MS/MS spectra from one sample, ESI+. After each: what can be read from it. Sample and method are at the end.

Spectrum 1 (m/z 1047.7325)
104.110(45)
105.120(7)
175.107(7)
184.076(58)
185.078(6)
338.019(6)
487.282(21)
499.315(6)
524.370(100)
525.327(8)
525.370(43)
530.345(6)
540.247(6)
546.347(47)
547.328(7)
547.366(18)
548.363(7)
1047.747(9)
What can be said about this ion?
The ion is C52H109N2O14P2+. Much of the strong signal is not assigned to this ion. tR 6.4 min.

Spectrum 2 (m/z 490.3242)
146.001(6) <C4H5NO3P+>
184.071(9)
367.261(5) <C18H40O5P+>
367.322(19) <C21H44NaO3+>
429.277(8) <C21H43NaO5P+ loss of C2H7NO>
447.282(100) <C21H45NaO6P+ loss of C2H5N>
448.280(24) <C20H44NNaO6P+ loss of C3H6>
Which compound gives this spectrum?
A weak lead: LPE O-18:0, C23H50NO6P, [M+Na]+. Estimated probability 0.53. tR 6.5 min.

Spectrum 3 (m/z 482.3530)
98.985(4) <H4O4P+>
104.109(57)
105.113(5)
125.001(22) <C2H6O4P+>
184.042(9)
184.075(100)
185.079(6)
310.313(6) <C20H40NO+>
341.304(12) <C21H41O3+>
480.383(4)
Which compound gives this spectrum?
Probably LPC O-16:0, C24H52NO6P, as [M+H]+. Estimated probability 0.86. tR 6.5 min.

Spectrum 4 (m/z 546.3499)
104.111(47)
125.003(8)
146.983(42)
176.994(9)
184.049(9)
184.074(50)
189.986(7) <C3H6NNaO5P+>
194.998(22)
207.999(29)
341.303(82) <C21H41O3+>
443.236(20)
444.258(12)
461.254(66)
462.269(8)
487.189(16)
487.248(37)
487.282(100) <C23H45NaO7P+ loss of C3H9N>
488.277(19) <C22H44NNaO7P+ loss of C4H10>
Which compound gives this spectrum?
A weak lead: LPC 18:0, C26H54NO7P, [M+Na]+. Estimated probability 0.56. tR 6.6 min.

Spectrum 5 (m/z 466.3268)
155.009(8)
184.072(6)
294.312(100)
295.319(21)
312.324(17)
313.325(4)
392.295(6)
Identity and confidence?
The ion is C23H49NO6P+. A better scan would help confirm this. tR 6.6 min.

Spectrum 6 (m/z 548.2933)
104.088(15)
104.109(20) <C5H14NO+>
120.968(9) <C2H2O4P+>
176.998(16)
183.984(9)
184.073(100)
189.988(10) <C3H6NNaO5P+>
195.006(13)
207.992(17)
341.251(11) <C23H33O2+>
341.305(37) <C21H41O3+>
342.309(15)
443.258(20)
461.263(32)
462.270(13)
487.271(27)
488.294(11)
546.392(19)
Annotation?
The ion is C24H48NNaO9P+. Likely class: Glycerophospholipids. A better scan would help confirm this. Estimated probability 0.98. tR 6.6 min.

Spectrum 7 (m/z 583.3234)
98.985(14) <H4O4P+>
155.013(100)
184.068(5)
341.303(26) <C21H41O3+>
342.306(14)
What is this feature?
Probably LPI 18:0, C27H53O12P, as [M+H-H2O]+. A better scan would help confirm this. Estimated probability 0.76. tR 6.7 min.

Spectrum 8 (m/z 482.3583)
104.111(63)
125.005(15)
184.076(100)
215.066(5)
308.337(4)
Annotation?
The ion is C24H53NO6P+. tR 6.8 min.

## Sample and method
Source given for the study: animalia
MS platform: maXis
Preparation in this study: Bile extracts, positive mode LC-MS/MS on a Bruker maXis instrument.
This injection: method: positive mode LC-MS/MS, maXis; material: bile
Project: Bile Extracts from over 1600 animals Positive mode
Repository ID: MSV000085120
